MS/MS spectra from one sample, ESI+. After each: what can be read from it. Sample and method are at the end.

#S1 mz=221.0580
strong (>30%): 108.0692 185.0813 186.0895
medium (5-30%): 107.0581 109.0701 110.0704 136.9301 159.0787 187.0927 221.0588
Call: Tentative composition C10H10ClN4+. (p = 0.62). Retention 0.5 min.
Peak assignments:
- 221.0588 = C10H10ClN4+ (precursor)
- 185.0813 = C10H9N4+
- 110.0704 = C5H8N3+

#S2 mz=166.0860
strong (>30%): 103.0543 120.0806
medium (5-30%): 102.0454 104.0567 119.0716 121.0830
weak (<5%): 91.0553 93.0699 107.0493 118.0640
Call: [M+H]+ of C9H11NO2; best candidate, uncertain: Phenylalanine, NC(Cc1ccccc1)C(=O)O. (p = 0.67). Retention 0.6 min.
Peak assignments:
- 118.0640 = C8H8N+
- 103.0543 = C8H7+
Chance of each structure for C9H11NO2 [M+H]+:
- Phenylalanine, NC(Cc1ccccc1)C(=O)O 0.67
- something else 0.33

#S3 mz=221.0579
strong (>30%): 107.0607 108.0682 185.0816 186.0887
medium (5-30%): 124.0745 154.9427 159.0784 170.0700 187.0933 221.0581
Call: Tentative composition C10H10ClN4+. (p = 0.54). Retention 0.6 min.
Peak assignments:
- 221.0581 = C10H10ClN4+ (precursor)
- 185.0816 = C10H9N4+
- 170.0700 = C10H8N3+
- 107.0607 = C6H7N2+

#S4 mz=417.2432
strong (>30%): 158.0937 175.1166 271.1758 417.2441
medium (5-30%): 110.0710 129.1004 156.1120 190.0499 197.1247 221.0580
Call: Ion C17H33N6O6+, likely [M+H]+ of C17H32N6O6; structure open. Class: Polypeptides. A better scan would help confirm this. (p = 0.87). Retention 0.6 min.
Peak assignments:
- 417.2441 = C17H33N6O6+ (precursor)
- 271.1758 = C12H23N4O3+
- 197.1247 = C5H17N4O4+
- 190.0499 = C10H8NO3+
- 175.1166 = C6H15N4O2+
- 156.1120 = C7H14N3O+
- 110.0710 = C5H8N3+

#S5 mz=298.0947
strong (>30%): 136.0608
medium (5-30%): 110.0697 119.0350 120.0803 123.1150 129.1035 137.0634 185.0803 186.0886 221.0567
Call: Tentative composition C11H16N5O3S+. A better scan would help confirm this. (p = 0.70). Retention 0.8 min.
Peak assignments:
- 186.0886 = C7H12N3O3+
- 185.0803 = C10H9N4+
- 136.0608 = C5H6N5+
- 119.0350 = C5H3N4+
- 110.0697 = C5H8N3+

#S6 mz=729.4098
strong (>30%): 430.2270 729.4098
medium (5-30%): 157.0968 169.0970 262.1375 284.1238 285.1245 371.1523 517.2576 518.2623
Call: Ion C32H57N8O11+, likely [M+H]+ of C32H56N8O11; structure open. (p = 0.75). Retention 0.9 min.
Peak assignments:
- 729.4098 = C32H57N8O11+ (precursor)
- 169.0970 = C8H13N2O2+
- 157.0968 = C7H13N2O2+
Chance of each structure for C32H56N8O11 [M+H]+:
- CC(C)CC(NC(=O)C(N)C(C)C)C(=O)NC(CO)C(=O)N1CCCC1C(=O)NC(C)C(=O)NC(CC(=O)O)C(=O)NC(CCCCN)C(=O)O 0.30
- CCC(C)C(NC(=O)C(N)C(C)C)C(=O)NC(CO)C(=O)N1CCCC1C(=O)NC(C)C(=O)NC(CC(=O)O)C(=O)NC(CCCCN)C(=O)O (in silico) 0.03
- something else 0.67

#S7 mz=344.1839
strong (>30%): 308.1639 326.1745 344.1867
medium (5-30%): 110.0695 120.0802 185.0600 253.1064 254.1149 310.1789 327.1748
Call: Tentative composition C20H26NO4+. (p = 0.80). Retention 2.1 min.
Peak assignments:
- 344.1867 = C20H26NO4+ (precursor)
- 326.1745 = C20H24NO3+
- 308.1639 = C20H22NO2+
- 254.1149 = C16H16NO2+
- 185.0600 = C12H9O2+

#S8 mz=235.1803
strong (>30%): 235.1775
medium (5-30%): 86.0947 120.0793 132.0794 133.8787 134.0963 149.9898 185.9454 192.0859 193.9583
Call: By mass alone: 86.0947 C5H12N+. Retention 2.6 min.

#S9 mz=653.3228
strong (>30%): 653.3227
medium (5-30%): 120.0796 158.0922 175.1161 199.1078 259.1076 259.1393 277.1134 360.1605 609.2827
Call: Unknown. Retention 2.6 min.

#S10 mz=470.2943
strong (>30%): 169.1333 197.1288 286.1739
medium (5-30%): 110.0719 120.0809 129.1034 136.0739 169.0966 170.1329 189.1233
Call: Tentative composition C22H40N5O6+. A better scan would help confirm this. (p = 0.75). Retention 2.7 min.
Peak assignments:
- 197.1288 = C10H17N2O2+
- 189.1233 = C8H17N2O3+
- 169.1333 = C9H17N2O+
- 169.0966 = C8H13N2O2+
- 110.0719 = C5H8N3+

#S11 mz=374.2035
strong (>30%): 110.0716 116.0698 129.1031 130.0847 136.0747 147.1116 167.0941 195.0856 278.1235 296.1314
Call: By mass alone: 116.0698 C5H10NO2+. Retention 2.7 min.

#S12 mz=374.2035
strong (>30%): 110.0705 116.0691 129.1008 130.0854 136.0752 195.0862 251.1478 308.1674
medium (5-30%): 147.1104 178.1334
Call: By mass alone: 116.0691 C5H10NO2+. Retention 2.7 min.

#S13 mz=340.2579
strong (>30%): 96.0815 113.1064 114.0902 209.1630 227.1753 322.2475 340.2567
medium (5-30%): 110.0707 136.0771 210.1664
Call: Ion C18H34N3O3+, likely [M+H]+ of C18H33N3O3; structure open. A better scan would help confirm this. (p = 0.83). Retention 2.9 min.
Peak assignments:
- 340.2567 = C18H34N3O3+ (precursor)
- 322.2475 = C18H32N3O2+
- 227.1753 = C12H23N2O2+
- 209.1630 = C12H21N2O+
- 136.0771 = C8H10NO+
- 114.0902 = C6H12NO+
- 113.1064 = C6H13N2+
- 110.0707 = C5H8N3+
- 96.0815 = C6H10N+
Chance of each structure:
- O=C1CCCCCNC(=O)CCCCCNC(=O)CCCCCN1 as [M+H]+ 0.46
- 6-[6-(6-aminohexanoylamino)hexanoylamino]hexanoic acid, NCCCCCC(=O)NCCCCCC(=O)NCCCCCC(=O)O as [M+H-H2O]+ 0.04
- something else 0.50

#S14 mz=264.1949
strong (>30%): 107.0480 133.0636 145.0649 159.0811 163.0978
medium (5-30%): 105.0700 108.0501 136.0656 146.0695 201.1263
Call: [M+H]+ of C16H25NO2; best candidate, uncertain: Desvenlafaxine, CN(C)CC(c1ccc(O)cc1)C1(O)CCCCC1. (p = 0.58). Retention 3.0 min.
Peak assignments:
- 201.1263 = C14H17O+
- 145.0649 = C10H9O+
- 133.0636 = C9H9O+
- 107.0480 = C7H7O+
- 105.0700 = C8H9+
Chance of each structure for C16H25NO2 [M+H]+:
- Desvenlafaxine, CN(C)CC(c1ccc(O)cc1)C1(O)CCCCC1 0.58
- something else 0.42

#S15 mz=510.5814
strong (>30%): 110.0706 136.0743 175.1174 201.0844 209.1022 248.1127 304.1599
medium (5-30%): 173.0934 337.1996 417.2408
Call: Unknown. Retention 3.0 min.

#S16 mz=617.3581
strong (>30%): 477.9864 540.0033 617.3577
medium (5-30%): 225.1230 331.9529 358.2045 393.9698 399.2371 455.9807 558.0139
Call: Ion C26H49N8O9+, likely [M+H]+ of C26H48N8O9; structure open. A better scan would help confirm this. (p = 0.74). Retention 3.1 min.
Peak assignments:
- 617.3577 = C26H49N8O9+ (precursor)
- 225.1230 = C11H17N2O3+

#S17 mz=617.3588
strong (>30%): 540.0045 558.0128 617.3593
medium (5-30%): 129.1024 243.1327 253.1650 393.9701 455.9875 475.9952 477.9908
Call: Ion C26H49N8O9+, likely [M+H]+ of C26H48N8O9; structure open. A better scan would help confirm this. (p = 0.74). Retention 3.1 min.

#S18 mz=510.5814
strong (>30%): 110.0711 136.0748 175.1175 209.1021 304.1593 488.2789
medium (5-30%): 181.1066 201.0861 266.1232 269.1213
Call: No annotation. Retention 3.1 min.

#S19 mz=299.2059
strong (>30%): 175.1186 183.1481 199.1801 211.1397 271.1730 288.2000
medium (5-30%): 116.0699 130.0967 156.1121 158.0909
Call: Neutral losses: C2H4 to 271.1730. By mass alone: 116.0699 C5H10NO2+. Retention 3.1 min.

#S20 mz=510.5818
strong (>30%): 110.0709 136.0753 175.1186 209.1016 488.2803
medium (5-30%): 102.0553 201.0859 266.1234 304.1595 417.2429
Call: By mass alone: 102.0553 C4H8NO2+. Retention 3.1 min.

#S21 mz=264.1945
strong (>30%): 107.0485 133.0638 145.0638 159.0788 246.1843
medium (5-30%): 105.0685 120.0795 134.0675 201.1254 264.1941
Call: [M+H]+ of C16H25NO2, probably Desvenlafaxine, CN(C)CC(c1ccc(O)cc1)C1(O)CCCCC1. Class: Organooxygen compounds. (p = 0.81). Retention 3.2 min.
Peak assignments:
- 264.1941 = C16H26NO2+ (precursor)
- 246.1843 = C16H24NO+
- 201.1254 = C14H17O+
- 145.0638 = C10H9O+
- 133.0638 = C9H9O+
- 107.0485 = C7H7O+
- 105.0685 = C8H9+
Chance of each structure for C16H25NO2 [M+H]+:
- Desvenlafaxine, CN(C)CC(c1ccc(O)cc1)C1(O)CCCCC1 0.81
- something else 0.19

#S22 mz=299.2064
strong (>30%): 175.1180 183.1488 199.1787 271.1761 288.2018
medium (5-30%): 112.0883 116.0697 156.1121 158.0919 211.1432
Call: Neutral losses: C2H4 to 271.1761. By mass alone: 116.0697 C5H10NO2+. Tentative formulas, best first: C14H27N4O3+ (74% of fragment height). Retention 3.2 min.

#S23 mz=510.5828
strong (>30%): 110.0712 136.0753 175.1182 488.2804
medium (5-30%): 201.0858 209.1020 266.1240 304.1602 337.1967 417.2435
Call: Unassigned. Retention 3.2 min.

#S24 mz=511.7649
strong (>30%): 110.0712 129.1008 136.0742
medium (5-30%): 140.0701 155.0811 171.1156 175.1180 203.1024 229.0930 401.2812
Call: No annotation. Retention 3.3 min.

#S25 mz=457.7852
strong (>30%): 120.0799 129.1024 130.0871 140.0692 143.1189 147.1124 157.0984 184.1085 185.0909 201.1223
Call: No annotation. Retention 3.3 min.

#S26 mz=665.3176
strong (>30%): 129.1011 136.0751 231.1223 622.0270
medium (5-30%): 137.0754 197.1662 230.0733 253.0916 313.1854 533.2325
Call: No annotation. Retention 3.4 min.

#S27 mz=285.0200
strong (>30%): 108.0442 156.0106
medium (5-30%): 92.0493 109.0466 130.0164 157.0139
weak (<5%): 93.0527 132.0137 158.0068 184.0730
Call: [M+H]+ of C10H9ClN4O2S, probably Sulfachloropyridazine, Nc1ccc(S(=O)(=O)Nc2ccc(Cl)nn2)cc1. Class: Benzene and substituted derivatives. (p = 0.78). Retention 3.4 min.
Peak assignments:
- 156.0106 = C6H6NO2S+ (piece *S(=O)(=O)c1ccc(N)cc1)
- 130.0164 = C4H5ClN3+ (piece *Nc1ccc(Cl)nn1)
- 108.0442 = C6H6NO+
- 92.0493 = C6H6N+ (piece *c1ccc(N)cc1)
Chance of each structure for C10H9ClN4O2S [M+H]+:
- Sulfachloropyridazine, Nc1ccc(S(=O)(=O)Nc2ccc(Cl)nn2)cc1 0.78
- Sulfaclozine, Nc1ccc(S(=O)(=O)Nc2cncc(Cl)n2)cc1 0.04
- something else 0.18

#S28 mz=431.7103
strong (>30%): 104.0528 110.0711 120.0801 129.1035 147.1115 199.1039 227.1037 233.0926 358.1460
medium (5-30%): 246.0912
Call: No annotation. Retention 3.5 min.

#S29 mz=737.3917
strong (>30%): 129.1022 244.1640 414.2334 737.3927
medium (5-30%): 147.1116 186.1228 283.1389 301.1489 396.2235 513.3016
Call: Unassigned. Retention 3.5 min.

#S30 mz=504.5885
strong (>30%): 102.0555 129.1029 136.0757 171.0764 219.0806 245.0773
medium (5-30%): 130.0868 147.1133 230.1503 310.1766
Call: By mass alone: 102.0555 C4H8NO2+. Retention 3.6 min.

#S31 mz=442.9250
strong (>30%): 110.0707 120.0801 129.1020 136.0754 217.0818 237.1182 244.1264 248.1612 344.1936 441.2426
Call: No confident match or formula. Retention 3.6 min.

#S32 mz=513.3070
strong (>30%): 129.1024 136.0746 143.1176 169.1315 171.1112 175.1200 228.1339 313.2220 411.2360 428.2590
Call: Unknown. Retention 3.6 min.

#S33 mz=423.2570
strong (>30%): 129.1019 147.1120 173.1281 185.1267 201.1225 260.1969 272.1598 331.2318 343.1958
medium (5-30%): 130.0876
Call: By mass alone: 130.0876 C6H12NO2+. Retention 3.8 min.

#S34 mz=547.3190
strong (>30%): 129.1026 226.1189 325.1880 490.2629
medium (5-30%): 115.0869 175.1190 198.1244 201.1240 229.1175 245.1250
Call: By mass alone: 115.0869 C5H11N2O+. Retention 3.9 min.

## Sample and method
Organism: Homo sapiens
Acquired on: maXis
Preparation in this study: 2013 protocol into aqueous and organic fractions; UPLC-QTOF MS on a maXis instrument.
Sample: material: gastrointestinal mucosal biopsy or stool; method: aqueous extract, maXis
Project: Human dataset
Keywords: Human, Gastrointestinal tract
MassIVE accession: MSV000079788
